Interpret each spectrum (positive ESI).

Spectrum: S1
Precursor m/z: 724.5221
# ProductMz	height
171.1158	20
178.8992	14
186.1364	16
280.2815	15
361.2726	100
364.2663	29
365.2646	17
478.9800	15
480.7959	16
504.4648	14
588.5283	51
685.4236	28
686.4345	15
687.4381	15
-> Best ion formula, uncertain: C41H75NO7P+. A better scan would help confirm this. Eluted at 11.4 min.

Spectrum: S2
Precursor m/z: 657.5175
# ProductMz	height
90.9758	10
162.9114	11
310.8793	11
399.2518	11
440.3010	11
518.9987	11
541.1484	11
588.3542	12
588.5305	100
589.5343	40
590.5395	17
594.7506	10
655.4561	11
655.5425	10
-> Reads as inorganic or metal-containing ion. (p = 0.65). Eluted at 11.5 min.

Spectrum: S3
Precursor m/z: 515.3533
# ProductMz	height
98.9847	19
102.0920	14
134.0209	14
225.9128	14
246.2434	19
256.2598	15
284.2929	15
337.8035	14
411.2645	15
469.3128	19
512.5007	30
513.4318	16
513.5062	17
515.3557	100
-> Neutral losses: C2H6O to 469.3128. Small ions: 102.0920 C5H12NO+. Eluted at 12.8 min.

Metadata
Source: Mus musculus
Mass spectrometer: maXis
Preparation in this study: Tissue and swab extracts in ethanol-water (9:1) or methanol-water (1:1) with sulfa drug internal standards; reverse phase C18 LC-MS, ESI positive, maXis impact HD QTOF.
Study design: Metabolomes of organs from germ-free and specific pathogen free female mice were profiled to see how the microbiota shapes the chemistry of many body sites. Tissues were extracted with ethanol-water or methanol-water, with blanks and pooled mixes included.
Run details: method: extraction methanol-water (1:1); C18 positive ESI; genotype: germ free; health: healthy; sex: female; extract: methanol-water (1:1)
Project: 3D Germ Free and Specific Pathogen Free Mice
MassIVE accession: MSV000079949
